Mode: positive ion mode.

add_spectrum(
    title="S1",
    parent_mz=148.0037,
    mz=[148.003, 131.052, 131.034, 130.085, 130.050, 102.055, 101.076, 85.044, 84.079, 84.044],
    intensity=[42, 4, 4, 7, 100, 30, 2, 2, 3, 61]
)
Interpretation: Tentative composition C2H7NNaO3S+. This ion alone may not settle the call. Retention time: 0.3 min.

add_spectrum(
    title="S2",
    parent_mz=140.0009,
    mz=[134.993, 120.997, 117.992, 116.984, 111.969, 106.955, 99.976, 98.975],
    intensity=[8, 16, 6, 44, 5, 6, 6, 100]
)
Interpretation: Reads as inorganic or metal-containing ion. Retention time: 0.4 min.

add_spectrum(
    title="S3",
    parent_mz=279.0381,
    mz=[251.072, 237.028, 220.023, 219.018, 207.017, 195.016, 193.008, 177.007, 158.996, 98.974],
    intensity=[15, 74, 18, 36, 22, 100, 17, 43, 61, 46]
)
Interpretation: Candidate ion formulas, none certain: C8H12N2O7P+ 0.13. Precursor loses C2H2O to 237.028, C2H4O2 to 219.018, C6H12O6 to 98.974. Retention time: 0.6 min.

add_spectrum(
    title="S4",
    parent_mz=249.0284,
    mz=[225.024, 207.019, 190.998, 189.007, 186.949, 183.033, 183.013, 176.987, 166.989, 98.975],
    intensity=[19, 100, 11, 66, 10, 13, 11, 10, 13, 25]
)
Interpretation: Candidate ion formulas, none certain: C5H15O7P2+ 0.39; C6H9N4O5S+ 0.17. Precursor loses C2H4O2 to 189.007. Retention time: 0.6 min.

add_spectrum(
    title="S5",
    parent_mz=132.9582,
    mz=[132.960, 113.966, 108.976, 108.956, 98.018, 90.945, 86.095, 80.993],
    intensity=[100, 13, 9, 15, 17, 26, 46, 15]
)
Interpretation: Likely iron adduct ion: FeC2H5O3+. Retention time: 0.7 min.

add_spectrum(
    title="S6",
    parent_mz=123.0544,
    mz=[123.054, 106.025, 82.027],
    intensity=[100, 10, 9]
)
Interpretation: Tentative composition C6H7N2O+. A better scan would help confirm this. Retention time: 1.0 min.

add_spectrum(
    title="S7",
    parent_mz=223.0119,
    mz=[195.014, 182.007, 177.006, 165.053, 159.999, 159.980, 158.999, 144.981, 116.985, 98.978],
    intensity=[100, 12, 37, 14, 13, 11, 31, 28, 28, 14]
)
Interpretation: Precursor loses CH2O2 to 177.006. Retention time: 1.2 min.

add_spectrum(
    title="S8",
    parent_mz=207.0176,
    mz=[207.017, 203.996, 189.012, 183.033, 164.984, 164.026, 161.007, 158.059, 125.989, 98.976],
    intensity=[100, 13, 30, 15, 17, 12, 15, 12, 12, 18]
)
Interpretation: No confident match or formula. Retention time: 1.6 min.

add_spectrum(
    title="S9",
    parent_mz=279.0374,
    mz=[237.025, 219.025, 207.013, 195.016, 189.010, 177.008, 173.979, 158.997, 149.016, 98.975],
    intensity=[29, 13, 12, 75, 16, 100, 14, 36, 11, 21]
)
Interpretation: Precursor loses C2H2O to 237.025, C6H12O6 to 98.975. Retention time: 1.8 min.

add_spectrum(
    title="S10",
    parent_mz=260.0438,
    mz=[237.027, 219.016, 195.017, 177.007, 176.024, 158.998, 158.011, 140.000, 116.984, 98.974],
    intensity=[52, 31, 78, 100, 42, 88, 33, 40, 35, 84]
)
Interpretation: Likely calcium adduct ion: CaC8H14NO6+. Retention time: 1.8 min.

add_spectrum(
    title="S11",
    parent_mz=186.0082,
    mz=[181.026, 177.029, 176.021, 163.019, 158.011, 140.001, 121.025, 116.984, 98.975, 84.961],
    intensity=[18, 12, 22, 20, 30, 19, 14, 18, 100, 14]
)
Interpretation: Likely calcium adduct ion: CaC6H7N2ONa+. A better scan would help confirm this. Retention time: 1.9 min.

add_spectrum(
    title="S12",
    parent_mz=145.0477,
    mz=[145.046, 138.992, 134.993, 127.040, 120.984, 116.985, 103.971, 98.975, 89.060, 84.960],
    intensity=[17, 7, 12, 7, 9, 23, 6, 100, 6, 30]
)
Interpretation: Reads as inorganic or metal-containing ion. Retention time: 2.0 min.

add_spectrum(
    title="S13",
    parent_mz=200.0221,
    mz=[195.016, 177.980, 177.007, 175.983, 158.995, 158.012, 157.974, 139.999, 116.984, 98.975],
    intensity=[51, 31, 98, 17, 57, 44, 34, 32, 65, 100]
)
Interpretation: Likely calcium adduct ion: CaC6H10NO4+. Retention time: 2.2 min.

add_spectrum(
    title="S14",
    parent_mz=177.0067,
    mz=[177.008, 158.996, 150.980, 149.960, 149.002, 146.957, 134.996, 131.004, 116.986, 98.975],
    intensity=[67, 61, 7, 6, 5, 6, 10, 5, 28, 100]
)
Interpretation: Reads as inorganic or metal-containing ion. Retention time: 2.7 min.

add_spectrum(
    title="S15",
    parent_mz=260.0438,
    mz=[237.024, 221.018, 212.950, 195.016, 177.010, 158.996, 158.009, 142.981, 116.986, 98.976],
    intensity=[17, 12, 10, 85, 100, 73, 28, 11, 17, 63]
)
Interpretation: Likely calcium adduct ion: CaC8H14NO6+. Retention time: 2.9 min.

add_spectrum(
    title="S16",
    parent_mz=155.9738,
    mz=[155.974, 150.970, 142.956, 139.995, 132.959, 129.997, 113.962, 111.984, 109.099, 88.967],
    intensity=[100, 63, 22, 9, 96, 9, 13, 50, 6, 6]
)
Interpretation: Reads as inorganic or metal-containing ion. Retention time: 3.1 min.

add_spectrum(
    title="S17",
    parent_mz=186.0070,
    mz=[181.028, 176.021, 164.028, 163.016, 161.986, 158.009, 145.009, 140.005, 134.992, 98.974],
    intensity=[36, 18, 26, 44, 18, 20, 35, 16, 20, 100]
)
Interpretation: Not annotated. Retention time: 3.5 min.

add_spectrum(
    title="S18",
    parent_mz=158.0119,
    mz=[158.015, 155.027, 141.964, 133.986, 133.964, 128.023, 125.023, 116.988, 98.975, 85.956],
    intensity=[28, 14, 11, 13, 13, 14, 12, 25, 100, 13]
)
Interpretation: Composition C2H8NO5S+; not identified further. This ion alone may not settle the call. Retention time: 3.9 min.

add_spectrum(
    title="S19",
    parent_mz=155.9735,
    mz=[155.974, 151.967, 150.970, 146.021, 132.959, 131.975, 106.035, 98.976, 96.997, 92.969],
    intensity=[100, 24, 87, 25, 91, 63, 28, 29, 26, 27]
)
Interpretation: Reads as inorganic or metal-containing ion. A better scan would help confirm this. Retention time: 4.3 min.

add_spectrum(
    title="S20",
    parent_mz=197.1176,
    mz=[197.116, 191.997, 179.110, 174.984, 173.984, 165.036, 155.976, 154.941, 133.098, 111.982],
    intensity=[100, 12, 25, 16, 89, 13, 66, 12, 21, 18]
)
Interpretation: Composition C11H17O3+; not identified further. Some main peaks are unassigned, so the spectrum may be mixed. Retention time: 4.5 min.

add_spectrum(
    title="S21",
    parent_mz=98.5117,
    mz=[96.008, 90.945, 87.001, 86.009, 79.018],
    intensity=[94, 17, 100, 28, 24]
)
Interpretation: Unassigned. Retention time: 4.6 min.

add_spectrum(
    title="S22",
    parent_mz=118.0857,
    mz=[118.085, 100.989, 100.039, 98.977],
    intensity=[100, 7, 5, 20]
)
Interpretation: Tentative composition C5H12NO2+. Retention time: 4.7 min.

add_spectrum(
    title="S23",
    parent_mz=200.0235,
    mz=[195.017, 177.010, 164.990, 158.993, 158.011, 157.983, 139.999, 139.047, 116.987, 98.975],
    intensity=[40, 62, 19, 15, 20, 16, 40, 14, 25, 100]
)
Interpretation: Likely calcium adduct ion: CaC6H10NO4+. A better scan would help confirm this. Retention time: 4.7 min.

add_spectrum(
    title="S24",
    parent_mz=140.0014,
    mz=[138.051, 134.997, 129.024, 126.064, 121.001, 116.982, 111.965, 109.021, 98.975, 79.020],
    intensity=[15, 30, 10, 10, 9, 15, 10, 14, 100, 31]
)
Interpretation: Reads as inorganic or metal-containing ion. Retention time: 4.9 min.

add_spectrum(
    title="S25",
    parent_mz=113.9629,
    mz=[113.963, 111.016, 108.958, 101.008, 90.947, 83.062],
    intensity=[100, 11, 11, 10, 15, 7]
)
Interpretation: Reads as inorganic or metal-containing ion. A better scan would help confirm this. Retention time: 5.2 min.

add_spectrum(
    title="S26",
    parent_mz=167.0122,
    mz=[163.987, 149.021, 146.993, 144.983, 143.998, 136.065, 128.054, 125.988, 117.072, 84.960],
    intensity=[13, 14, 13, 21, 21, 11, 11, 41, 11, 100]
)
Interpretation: Likely calcium adduct ion: CaC5H7N2O2+. A better scan would help confirm this. Retention time: 5.7 min.

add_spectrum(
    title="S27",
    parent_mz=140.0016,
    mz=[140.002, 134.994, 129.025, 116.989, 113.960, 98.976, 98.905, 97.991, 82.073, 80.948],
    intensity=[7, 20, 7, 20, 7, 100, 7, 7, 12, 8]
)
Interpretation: Reads as inorganic or metal-containing ion. Retention time: 6.0 min.

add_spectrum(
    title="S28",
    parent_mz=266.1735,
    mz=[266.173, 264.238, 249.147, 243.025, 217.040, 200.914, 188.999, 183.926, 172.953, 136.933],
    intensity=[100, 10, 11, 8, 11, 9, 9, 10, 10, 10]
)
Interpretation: Composition C13H25NNaO3+; not identified further. This ion alone may not settle the call. Retention time: 6.0 min.

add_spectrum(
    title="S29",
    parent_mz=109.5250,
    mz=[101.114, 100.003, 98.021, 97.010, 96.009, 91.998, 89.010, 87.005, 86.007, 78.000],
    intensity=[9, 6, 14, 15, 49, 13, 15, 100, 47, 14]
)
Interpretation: Unknown. Retention time: 6.3 min.

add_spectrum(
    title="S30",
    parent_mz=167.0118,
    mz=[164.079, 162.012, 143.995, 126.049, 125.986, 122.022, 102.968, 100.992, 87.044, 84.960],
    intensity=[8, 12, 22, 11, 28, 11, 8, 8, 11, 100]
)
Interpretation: Reads as inorganic or metal-containing ion. Retention time: 6.7 min.

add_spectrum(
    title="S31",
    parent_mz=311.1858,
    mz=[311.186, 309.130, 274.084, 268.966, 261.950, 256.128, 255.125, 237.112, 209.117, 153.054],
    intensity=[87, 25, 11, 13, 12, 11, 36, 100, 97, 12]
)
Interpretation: Tentative composition C17H27O5+. A better scan would help confirm this. Retention time: 7.1 min.
Assigned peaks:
153.054: C8H9O3+
209.117: C12H17O3+
237.112: C13H17O4+
311.186: C17H27O5+ (precursor)

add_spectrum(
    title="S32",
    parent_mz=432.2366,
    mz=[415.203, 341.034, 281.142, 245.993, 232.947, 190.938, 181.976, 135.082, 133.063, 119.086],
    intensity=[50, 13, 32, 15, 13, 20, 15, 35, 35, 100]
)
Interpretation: Tentative composition C24H34NO6+. Some main peaks are unassigned, so the spectrum may be mixed. Retention time: 7.6 min.

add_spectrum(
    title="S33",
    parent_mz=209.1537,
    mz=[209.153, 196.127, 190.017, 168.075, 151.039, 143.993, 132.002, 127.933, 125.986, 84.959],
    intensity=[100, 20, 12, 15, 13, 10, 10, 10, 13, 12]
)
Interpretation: Tentative composition C13H21O2+. The call may need more than this one scan. Some main peaks are unassigned, so the spectrum may be mixed. Retention time: 7.7 min.

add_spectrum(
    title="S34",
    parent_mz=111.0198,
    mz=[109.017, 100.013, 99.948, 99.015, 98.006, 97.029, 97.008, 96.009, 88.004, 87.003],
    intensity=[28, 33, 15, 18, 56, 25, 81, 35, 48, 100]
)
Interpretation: No annotation. Retention time: 7.7 min.

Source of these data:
Acquired on: maXis
Run type: pooled QC
Project: CalTech murine model autism study
